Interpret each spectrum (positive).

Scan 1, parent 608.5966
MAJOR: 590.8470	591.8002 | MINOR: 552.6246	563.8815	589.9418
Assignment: The ion is C39H78NO3+. A better scan would help confirm this. Observed at 63.4 min.

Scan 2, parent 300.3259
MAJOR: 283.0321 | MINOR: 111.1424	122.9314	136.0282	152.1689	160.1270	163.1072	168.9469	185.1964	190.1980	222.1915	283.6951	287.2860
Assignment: Ion formula probably C19H42NO+. A better scan would help confirm this. Much of the strong signal is not assigned to this ion. Observed at 63.6 min.

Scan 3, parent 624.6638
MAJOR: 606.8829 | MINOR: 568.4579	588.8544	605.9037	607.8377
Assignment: Ion formula probably C41H86NO2+. A better scan would help confirm this. Observed at 63.3 min.

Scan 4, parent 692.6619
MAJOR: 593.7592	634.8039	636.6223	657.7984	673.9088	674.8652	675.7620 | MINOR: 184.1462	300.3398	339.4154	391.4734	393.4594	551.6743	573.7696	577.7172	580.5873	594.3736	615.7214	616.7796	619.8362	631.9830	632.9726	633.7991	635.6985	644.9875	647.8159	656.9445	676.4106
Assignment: Likely inorganic or metal-containing ion. Observed at 63.4 min.

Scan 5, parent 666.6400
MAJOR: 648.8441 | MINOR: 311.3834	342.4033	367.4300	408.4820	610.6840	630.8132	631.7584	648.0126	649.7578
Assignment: Likely inorganic or metal-containing ion. Observed at 63.6 min.

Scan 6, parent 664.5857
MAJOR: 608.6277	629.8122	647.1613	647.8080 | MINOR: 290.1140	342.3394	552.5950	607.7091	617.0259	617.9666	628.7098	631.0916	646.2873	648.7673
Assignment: Likely inorganic or metal-containing ion. Observed at 63.5 min.

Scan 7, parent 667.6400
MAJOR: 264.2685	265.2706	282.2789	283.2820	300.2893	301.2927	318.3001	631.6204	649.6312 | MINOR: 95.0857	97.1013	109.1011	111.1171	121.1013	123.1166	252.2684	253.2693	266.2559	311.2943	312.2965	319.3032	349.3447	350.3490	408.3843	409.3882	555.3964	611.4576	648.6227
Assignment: Neutral losses: H2O to 649.6312, 2 H2O to 631.6204. Formula: undetermined. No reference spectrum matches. Observed at 63.4 min.

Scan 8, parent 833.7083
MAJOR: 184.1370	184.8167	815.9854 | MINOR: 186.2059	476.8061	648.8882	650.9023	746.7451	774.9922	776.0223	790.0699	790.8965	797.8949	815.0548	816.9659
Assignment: Ion formula probably C47H98N2O7P+. A better scan would help confirm this. Observed at 63.6 min.

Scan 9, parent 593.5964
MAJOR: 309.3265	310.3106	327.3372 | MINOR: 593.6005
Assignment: Likely CCCCCCCCCCCCCCCCCC(=O)NCCNC(=O)CCCCCCCCCCCCCCCCC or a close isomer (C38H76N2O2, [M+H]+). Likely class: Fatty Acyls. Observed at 63.3 min.
Candidates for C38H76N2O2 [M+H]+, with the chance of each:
CCCCCCCCCCCCCCCCCC(=O)NCCNC(=O)CCCCCCCCCCCCCCCCC: 75%
other: 25%
Peak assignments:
593.6005 C38H77N2O2+ (precursor)
327.3372 C20H43N2O+
310.3106 C20H40NO+
309.3265 C20H41N2+

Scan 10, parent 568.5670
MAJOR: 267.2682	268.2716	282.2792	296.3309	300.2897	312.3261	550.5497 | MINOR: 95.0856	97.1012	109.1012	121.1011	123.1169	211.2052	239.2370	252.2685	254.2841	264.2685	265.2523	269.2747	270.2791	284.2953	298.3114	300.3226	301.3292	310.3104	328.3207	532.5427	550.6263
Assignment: Probably Cer 36:0;O2, C36H73NO3, as [M+H]+. Observed at 63.6 min.
Peak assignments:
312.3261 C20H42NO+
310.3104 C20H40NO+
300.2897 C18H38NO2+
296.3309 C20H42N+
282.2792 C18H36NO+
270.2791 C17H36NO+
267.2682 C18H35O+
264.2685 C18H34N+
252.2685 C17H34N+

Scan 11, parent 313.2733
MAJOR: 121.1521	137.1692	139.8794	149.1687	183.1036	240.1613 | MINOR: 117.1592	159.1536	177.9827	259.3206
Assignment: The ion is C19H37O3+. A better scan would help confirm this. Much of the strong signal is not assigned to this ion. Observed at 63.6 min.

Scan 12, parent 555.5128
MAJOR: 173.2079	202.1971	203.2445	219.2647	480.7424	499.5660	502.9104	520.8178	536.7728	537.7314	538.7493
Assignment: Likely inorganic or metal-containing ion. Observed at 63.5 min.

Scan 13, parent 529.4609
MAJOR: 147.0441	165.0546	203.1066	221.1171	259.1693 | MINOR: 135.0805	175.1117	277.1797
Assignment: [M+H]+ of C35H60O3; a weak lead is CCCCCCCCCCCCCCCCCCOC(=O)C=Cc1cc(C(C)(C)C)c(O)c(C(C)(C)C)c1 or something close to it. Observed at 63.7 min.
Candidates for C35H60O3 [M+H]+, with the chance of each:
CCCCCCCCCCCCCCCCCCOC(=O)C=Cc1cc(C(C)(C)C)c(O)c(C(C)(C)C)c1: 70%
other: 30%
Peak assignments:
259.1693 C17H23O2+
221.1171 C13H17O3+
203.1066 C13H15O2+
175.1117 C12H15O+
165.0546 C9H9O3+
147.0441 C9H7O2+

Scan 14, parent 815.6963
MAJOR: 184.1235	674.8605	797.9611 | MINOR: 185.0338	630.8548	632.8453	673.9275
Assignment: Ion formula probably C47H96N2O6P+. Observed at 63.3 min.

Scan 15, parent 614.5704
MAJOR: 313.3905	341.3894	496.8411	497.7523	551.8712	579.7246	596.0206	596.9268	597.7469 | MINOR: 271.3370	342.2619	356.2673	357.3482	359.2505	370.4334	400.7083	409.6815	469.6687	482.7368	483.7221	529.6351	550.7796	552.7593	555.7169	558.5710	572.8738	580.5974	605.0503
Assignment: Ion formula probably C37H76NO5+. This ion alone may not settle the call. Much of the strong signal is not assigned to this ion. Observed at 63.8 min.

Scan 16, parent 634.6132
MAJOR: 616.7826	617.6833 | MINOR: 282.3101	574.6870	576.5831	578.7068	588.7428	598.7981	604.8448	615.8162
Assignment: Likely inorganic or metal-containing ion. Observed at 63.3 min.

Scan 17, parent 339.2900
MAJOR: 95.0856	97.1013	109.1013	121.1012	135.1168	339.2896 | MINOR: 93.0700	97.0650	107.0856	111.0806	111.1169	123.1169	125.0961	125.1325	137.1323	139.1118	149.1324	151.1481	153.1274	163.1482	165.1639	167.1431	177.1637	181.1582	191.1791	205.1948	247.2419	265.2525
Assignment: C21H39O3+; most likely C21H40O4 as [M+H-H2O]+. No structure assigned. Observed at 63.8 min.
Peak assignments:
339.2896 C21H39O3+ (precursor)
265.2525 C18H33O+
247.2419 C18H31+
205.1948 C15H25+
191.1791 C14H23+
181.1582 C12H21O+
177.1637 C13H21+
167.1431 C11H19O+
165.1639 C12H21+
163.1482 C12H19+
153.1274 C10H17O+
151.1481 C11H19+
149.1324 C11H17+
139.1118 C9H15O+
137.1323 C10H17+
135.1168 C10H15+
125.1325 C9H17+
125.0961 C8H13O+
123.1169 C9H15+
121.1012 C9H13+
111.1169 C8H15+
111.0806 C7H11O+
109.1013 C8H13+
107.0856 C8H11+
97.1013 C7H13+
97.0650 C6H9O+
95.0856 C7H11+
93.0700 C7H9+

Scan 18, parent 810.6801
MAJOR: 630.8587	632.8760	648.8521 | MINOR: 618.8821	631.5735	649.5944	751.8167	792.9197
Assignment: Ion formula probably C48H92NO8+. Much of the strong signal is not assigned to this ion. Observed at 63.4 min.

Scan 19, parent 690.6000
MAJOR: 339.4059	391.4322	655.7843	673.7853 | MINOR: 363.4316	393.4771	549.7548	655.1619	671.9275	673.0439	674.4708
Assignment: The ion is C43H80NO5+. A better scan would help confirm this. Much of the strong signal is not assigned to this ion. Observed at 63.4 min.

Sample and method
Sample origin: Homo sapiens
Acquired on: LTQ Orbitrap Velos
Method: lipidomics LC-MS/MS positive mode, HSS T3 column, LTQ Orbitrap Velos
Treatment: icMERS-CoV infection
Time: 0 h
Material: primary human airway epithelial cells
Data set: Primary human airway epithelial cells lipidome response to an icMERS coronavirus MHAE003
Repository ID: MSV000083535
